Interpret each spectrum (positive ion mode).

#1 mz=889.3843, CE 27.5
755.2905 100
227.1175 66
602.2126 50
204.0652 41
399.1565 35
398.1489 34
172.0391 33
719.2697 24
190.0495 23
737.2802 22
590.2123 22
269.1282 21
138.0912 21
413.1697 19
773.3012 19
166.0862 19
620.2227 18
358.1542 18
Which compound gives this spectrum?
Fragments with one fitting formula: 138.0912 C8H12NO+.

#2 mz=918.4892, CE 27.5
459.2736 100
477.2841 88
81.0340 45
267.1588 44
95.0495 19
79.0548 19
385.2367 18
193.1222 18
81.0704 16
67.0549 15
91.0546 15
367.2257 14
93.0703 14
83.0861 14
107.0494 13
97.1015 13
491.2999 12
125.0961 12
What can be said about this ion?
Fragments with one fitting formula: 125.0961 C8H13O+, 107.0494 C7H7O+, 97.1015 C7H13+, 95.0495 C6H7O+, 93.0703 C7H9+, 91.0546 C7H7+, 83.0861 C6H11+, 81.0704 C6H9+, 81.0340 C5H5O+, 79.0548 C6H7+. Possible markers: 91.0546 (benzyl or tropylium).

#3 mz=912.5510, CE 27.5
521.3831 100 C31H53O6+
313.2731 75 C19H37O3+
553.4091 66 C32H57O7+
315.1795 42 C16H27O6+
163.1115 28 C11H15O+
241.1433 27 C13H21O4+
283.1535 25 C15H23O5+
81.0704 25 C6H9+
95.0859 24 C7H11+
81.0340 23 C5H5O+
71.0862 22 C5H11+
111.0442 20 C6H7O2+
93.0702 19 C7H9+
67.0549 19 C5H7+
79.0548 18 C6H7+
223.1323 18 C13H19O3+
107.0493 17 C7H7O+
145.1010 17 C11H13+
Which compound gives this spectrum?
Likely formula C44H78O18 ([M+NH4]+, ion C44H82NO18+). Confidence 0.81.

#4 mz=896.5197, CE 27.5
299.1485 100 C15H23O6+
313.2733 82 C19H37O3+
537.3779 52 C31H53O7+
133.1011 25 C10H13+
81.0704 15 C6H9+
71.0862 15 C5H11+
95.0859 13 C7H11+
161.0959 13 C11H13O+
99.0080 11 C4H3O3+
67.0550 11 C5H7+
91.0547 10 C7H7+
85.0290 10 C4H5O2+
83.0860 10 C6H11+
85.1017 9 C6H13+
109.1014 9 C8H13+
151.1116 9 C10H15O+
179.1067 8 C11H15O2+
93.0703 8 C7H9+
Annotation?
Likely formula C43H74O18 ([M+NH4]+, ion C43H78NO18+). Confidence 0.90.

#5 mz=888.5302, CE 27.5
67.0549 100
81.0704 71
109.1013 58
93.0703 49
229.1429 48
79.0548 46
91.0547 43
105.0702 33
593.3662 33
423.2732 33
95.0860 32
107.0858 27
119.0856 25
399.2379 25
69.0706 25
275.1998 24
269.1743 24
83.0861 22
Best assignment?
Fragments with one fitting formula: 119.0856 C9H11+, 109.1013 C8H13+, 107.0858 C8H11+, 105.0702 C8H9+, 95.0860 C7H11+, 93.0703 C7H9+, 91.0547 C7H7+, 81.0704 C6H9+. Possible markers: 91.0547 (benzyl or tropylium).

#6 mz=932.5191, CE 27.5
93.0703 100 C7H9+
79.0548 94 C6H7+
91.0546 94 C7H7+
81.0704 80 C6H9+
105.0701 75 C8H9+
67.0549 73 C5H7+
281.1743 63 C16H25O4+
147.1166 54 C11H15+
119.0856 53 C9H11+
475.3050 53 C28H43O6+
95.0859 46 C7H11+
107.0858 36 C8H11+
539.3724 35 C34H51O5+
133.1011 33 C10H13+
171.1166 32 C13H15+
95.0495 28 C6H7O+
207.1376 27 C13H19O2+
259.2055 26 C18H27O+
Identity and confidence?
Likely formula C46H74O18 ([M+NH4]+, ion C46H78NO18+). Confidence 0.76.

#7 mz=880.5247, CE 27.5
283.1536 100 C15H23O5+
313.2731 73 C19H37O3+
521.3830 50 C31H53O6+
163.1116 14 C11H15O+
81.0704 13 C6H9+
71.0862 12 C5H11+
85.0289 11 C4H5O2+
95.0859 11 C7H11+
93.0703 11 C7H9+
83.0860 9 C6H11+
67.0549 9 C5H7+
145.1010 8 C11H13+
61.0292 7 C2H5O2+
79.0548 7 C6H7+
85.1016 7 C6H13+
135.1167 6 C10H15+
91.0394 6 C3H7O3+
97.0288 6 C5H5O2+
Identity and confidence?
Likely formula C43H74O17 ([M+NH4]+, ion C43H78NO17+). Confidence 0.77.

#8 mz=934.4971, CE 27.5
283.1536 100 C15H23O5+
93.0703 95 C7H9+
91.0546 85 C7H7+
81.0704 78 C6H9+
79.0548 78 C6H7+
105.0701 77 C8H9+
67.0549 65 C5H7+
541.3518 65 C33H49O6+
477.2829 61
119.0856 58 C9H11+
259.2054 49 C18H27O+
107.0858 48 C8H11+
95.0859 45 C7H11+
133.1011 44 C10H13+
145.1009 42 C11H13+
163.1116 37 C11H15O+
117.0700 34 C9H9+
85.0289 33 C4H5O2+
Best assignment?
Ion formula probably C45H76NO19+. Confidence 0.59.

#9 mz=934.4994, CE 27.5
477.2842 100 C27H41O7+
283.1536 74 C15H23O5+
81.0704 51 C6H9+
93.0703 49 C7H9+
557.3465 47 C33H49O7+
79.0548 43 C6H7+
67.0549 39 C5H7+
91.0546 37 C7H7+
107.0858 33 C8H11+
575.3574 32 C33H51O8+
163.1117 28 C11H15O+
105.0701 27 C8H9+
81.0340 26 C5H5O+
291.1950 26 C18H27O3+
95.0859 24 C7H11+
145.1011 23 C11H13+
119.0856 23 C9H11+
275.2001 23 C18H27O2+
What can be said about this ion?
Likely formula C45H72O19 ([M+NH4]+, ion C45H76NO19+). Confidence 0.80.

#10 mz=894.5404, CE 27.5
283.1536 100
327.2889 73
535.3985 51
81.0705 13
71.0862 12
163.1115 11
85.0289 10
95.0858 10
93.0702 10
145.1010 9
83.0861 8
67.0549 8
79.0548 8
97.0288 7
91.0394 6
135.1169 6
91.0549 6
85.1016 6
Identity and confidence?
Fragments with one fitting formula: 163.1115 C11H15O+, 145.1010 C11H13+, 135.1169 C10H15+, 97.0288 C5H5O2+, 95.0858 C7H11+, 93.0702 C7H9+, 91.0394 C3H7O3+, 85.1016 C6H13+, 85.0289 C4H5O2+, 83.0861 C6H11+, 79.0548 C6H7+.

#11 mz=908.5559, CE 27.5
283.1535 100 C15H23O5+
341.3045 69 C21H41O3+
549.4142 49 C33H57O6+
163.1115 15 C11H15O+
93.0703 14 C7H9+
71.0862 14 C5H11+
81.0704 14 C6H9+
85.0290 13 C4H5O2+
95.0859 12 C7H11+
67.0549 12 C5H7+
79.0548 10 C6H7+
83.0860 10 C6H11+
85.1017 9 C6H13+
145.1009 8 C11H13+
91.0394 7 C3H7O3+
107.0857 7 C8H11+
83.0496 7 C5H7O+
97.0287 7 C5H5O2+
Annotation?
Likely formula C45H78O17 ([M+NH4]+, ion C45H82NO17+). Confidence 0.77.

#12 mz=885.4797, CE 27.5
885.4802 100 C43H74NaO17+ (precursor)
467.1883 7 C21H32NaO10+
85.0290 7 C4H5O2+
97.0288 6 C5H5O2+
629.2404 6 C27H42NaO15+
405.1352 5
497.3102 5
69.0341 4 C4H5O+
73.0291 4 C3H5O2+
91.0395 4 C3H7O3+
659.3604 3 C31H56NaO13+
81.0341 3 C5H5O+
101.0236 2 C4H5O3+
95.0861 2 C7H11+
347.0962 2 C12H20NaO10+
93.0705 2 C7H9+
127.0392 2 C6H7O3+
81.0706 2 C6H9+
Annotation?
Likely formula C43H74O17 ([M+Na]+, ion C43H74NaO17+). Confidence 0.81.

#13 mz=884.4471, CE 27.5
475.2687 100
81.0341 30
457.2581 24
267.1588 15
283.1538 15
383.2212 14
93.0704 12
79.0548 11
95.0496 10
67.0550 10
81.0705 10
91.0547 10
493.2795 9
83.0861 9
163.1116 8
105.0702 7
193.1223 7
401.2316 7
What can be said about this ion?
Fragments with one fitting formula: 163.1116 C11H15O+, 105.0702 C8H9+, 95.0496 C6H7O+, 93.0704 C7H9+, 91.0547 C7H7+, 83.0861 C6H11+.

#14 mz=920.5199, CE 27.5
543.3674 100 C33H51O6+
259.2053 79 C18H27O+
91.0546 77 C7H7+
105.0701 77 C8H9+
119.0856 66 C9H11+
93.0703 63 C7H9+
333.2420 62 C21H33O3+
79.0548 62 C6H7+
81.0704 54 C6H9+
67.0549 52 C5H7+
285.1693 49 C15H25O5+
133.1011 45 C10H13+
147.1165 45 C11H15+
81.0340 44 C5H5O+
525.3565 39
211.1325 38 C12H19O3+
107.0858 33 C8H11+
95.0859 32 C7H11+
Annotation?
Likely formula C45H74O18 ([M+NH4]+, ion C45H78NO18+). Confidence 0.81.

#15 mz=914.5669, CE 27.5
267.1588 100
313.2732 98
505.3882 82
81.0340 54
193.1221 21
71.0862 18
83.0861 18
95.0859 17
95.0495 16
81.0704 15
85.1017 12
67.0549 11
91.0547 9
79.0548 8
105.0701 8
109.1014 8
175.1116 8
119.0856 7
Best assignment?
Fragments with one fitting formula: 119.0856 C9H11+, 109.1014 C8H13+, 105.0701 C8H9+, 95.0859 C7H11+, 95.0495 C6H7O+, 91.0547 C7H7+, 85.1017 C6H13+, 83.0861 C6H11+, 81.0704 C6H9+, 81.0340 C5H5O+, 79.0548 C6H7+.

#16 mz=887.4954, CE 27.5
887.4963 100 C43H76NaO17+ (precursor)
631.2560 8 C27H44NaO15+
469.2048 8 C21H34NaO10+
85.0290 6 C4H5O2+
97.0289 5 C5H5O2+
405.1380 5 C15H26NaO11+
497.3082 4 C25H46NaO8+
69.0342 4 C4H5O+
73.0291 4 C3H5O2+
81.0342 4 C5H5O+
91.0395 4 C3H7O3+
659.3575 4
81.0704 4 C6H9+
67.0551 3 C5H7+
95.0859 3 C7H11+
347.0935 2
133.1016 2 C10H13+
79.0549 2 C6H7+
What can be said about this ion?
Likely formula C43H76O17 ([M+Na]+, ion C43H76NaO17+). Confidence 0.76.

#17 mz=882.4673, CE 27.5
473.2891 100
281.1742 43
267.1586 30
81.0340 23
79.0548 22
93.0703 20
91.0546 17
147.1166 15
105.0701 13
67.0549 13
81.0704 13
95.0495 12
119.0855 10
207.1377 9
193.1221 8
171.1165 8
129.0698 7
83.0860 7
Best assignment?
Fragments with one fitting formula: 171.1165 C13H15+, 147.1166 C11H15+, 129.0698 C10H9+, 119.0855 C9H11+, 105.0701 C8H9+, 95.0495 C6H7O+, 93.0703 C7H9+, 91.0546 C7H7+, 83.0860 C6H11+, 81.0704 C6H9+, 81.0340 C5H5O+, 79.0548 C6H7+. Possible markers: 91.0546 (benzyl or tropylium).

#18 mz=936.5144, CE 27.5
559.3622 100 C33H51O7+
285.1692 95 C15H25O5+
81.0341 91 C5H5O+
211.1326 90 C12H19O3+
81.0704 84 C6H9+
79.0548 83 C6H7+
91.0546 83 C7H7+
105.0702 77 C8H9+
67.0549 71 C5H7+
93.0703 68 C7H9+
107.0858 60 C8H11+
193.1222 58 C12H17O2+
349.2371 57 C21H33O4+
275.2001 55 C18H27O2+
479.3001 53 C27H43O7+
119.0856 50 C9H11+
85.0289 48 C4H5O2+
95.0496 44 C6H7O+
What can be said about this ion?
Ion formula probably C45H78NO19+. Confidence 0.63.

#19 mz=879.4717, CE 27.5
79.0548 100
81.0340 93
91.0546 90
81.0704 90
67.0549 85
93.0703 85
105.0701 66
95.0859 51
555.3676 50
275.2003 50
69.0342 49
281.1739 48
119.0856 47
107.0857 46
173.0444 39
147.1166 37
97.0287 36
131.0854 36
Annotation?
Mass differences fit C12H20O10 to 555.3676. Fragments with one fitting formula: 173.0444 C7H9O5+, 147.1166 C11H15+, 131.0854 C10H11+, 119.0856 C9H11+, 107.0857 C8H11+, 105.0701 C8H9+, 97.0287 C5H5O2+, 95.0859 C7H11+, 93.0703 C7H9+, 91.0546 C7H7+, 81.0704 C6H9+, 81.0340 C5H5O+, 79.0548 C6H7+. Possible markers: 91.0546 (benzyl or tropylium).

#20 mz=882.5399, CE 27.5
523.3987 100 C31H55O6+
313.2732 65 C19H37O3+
285.1692 36 C15H25O5+
81.0340 27 C5H5O+
211.1326 22 C12H19O3+
81.0705 21 C6H9+
193.1223 20 C12H17O2+
505.3882 18 C31H53O5+
95.0860 17 C7H11+
71.0862 16 C5H11+
85.0289 16 C4H5O2+
83.0860 16 C6H11+
91.0546 15 C7H7+
67.0549 14 C5H7+
267.1587 14 C15H23O4+
95.0496 12 C6H7O+
79.0548 11 C6H7+
85.1017 9 C6H13+
Annotation?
Likely formula C43H76O17 ([M+NH4]+, ion C43H80NO17+). Confidence 0.81.

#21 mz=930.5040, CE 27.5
571.3624 100 C34H51O7+
291.1950 54 C18H27O3+
281.1743 40 C16H25O4+
79.0548 36 C6H7+
91.0546 31 C7H7+
93.0703 28 C7H9+
67.0549 27 C5H7+
81.0705 25 C6H9+
365.2317 23 C21H33O5+
105.0701 21 C8H9+
69.0706 17 C5H9+
119.0856 15 C9H11+
95.0859 14 C7H11+
147.1167 14 C11H15+
95.0495 12 C6H7O+
107.0858 12 C8H11+
171.1165 10 C13H15+
207.1376 10 C13H19O2+
Identity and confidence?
Likely formula C46H72O18 ([M+NH4]+, ion C46H76NO18+). Confidence 0.88.

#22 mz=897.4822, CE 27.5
79.0548 100 C6H7+
93.0703 92 C7H9+
81.0704 90 C6H9+
91.0547 85 C7H7+
281.1742 82 C16H25O4+
105.0701 79 C8H9+
67.0550 78 C5H7+
475.3049 77 C28H43O6+
555.3681 71 C34H51O6+
275.2003 58 C18H27O2+
107.0858 51 C8H11+
147.1166 49 C11H15+
95.0859 46 C7H11+
119.0856 44 C9H11+
81.0341 41 C5H5O+
133.1012 35 C10H13+
349.2371 33 C21H33O4+
95.0495 32 C6H7O+
Annotation?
Ion formula probably C46H73O17+. Confidence 0.60.

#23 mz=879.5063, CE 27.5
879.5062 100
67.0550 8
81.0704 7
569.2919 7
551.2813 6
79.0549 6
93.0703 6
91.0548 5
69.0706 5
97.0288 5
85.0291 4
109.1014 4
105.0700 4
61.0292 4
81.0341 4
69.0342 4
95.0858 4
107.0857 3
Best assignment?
Fragments with one fitting formula: 109.1014 C8H13+, 107.0857 C8H11+, 105.0700 C8H9+, 97.0288 C5H5O2+, 95.0858 C7H11+, 93.0703 C7H9+, 91.0548 C7H7+, 81.0704 C6H9+, 81.0341 C5H5O+. Possible markers: 91.0548 (benzyl or tropylium).

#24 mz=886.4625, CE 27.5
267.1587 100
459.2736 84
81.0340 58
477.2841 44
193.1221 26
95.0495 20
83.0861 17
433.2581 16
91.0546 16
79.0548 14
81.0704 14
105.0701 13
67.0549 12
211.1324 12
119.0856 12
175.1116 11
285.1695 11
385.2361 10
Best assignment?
Fragments with one fitting formula: 119.0856 C9H11+, 105.0701 C8H9+, 95.0495 C6H7O+, 91.0546 C7H7+, 83.0861 C6H11+, 81.0704 C6H9+, 81.0340 C5H5O+, 79.0548 C6H7+. Possible markers: 91.0546 (benzyl or tropylium).

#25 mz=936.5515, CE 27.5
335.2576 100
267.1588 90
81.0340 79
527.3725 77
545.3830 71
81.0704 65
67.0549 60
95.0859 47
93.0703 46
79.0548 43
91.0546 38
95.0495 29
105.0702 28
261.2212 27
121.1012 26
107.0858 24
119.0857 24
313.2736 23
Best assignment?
Fragments with one fitting formula: 121.1012 C9H13+, 119.0857 C9H11+, 107.0858 C8H11+, 105.0702 C8H9+, 95.0859 C7H11+, 95.0495 C6H7O+, 93.0703 C7H9+, 91.0546 C7H7+, 81.0704 C6H9+, 81.0340 C5H5O+, 79.0548 C6H7+. Possible markers: 91.0546 (benzyl or tropylium).

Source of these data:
Study organism: Catalpa ovata
Acquired on: Q Exactive
Title: Reference metabolome of Catalpa ovata, several tissues, redundant spectra removed
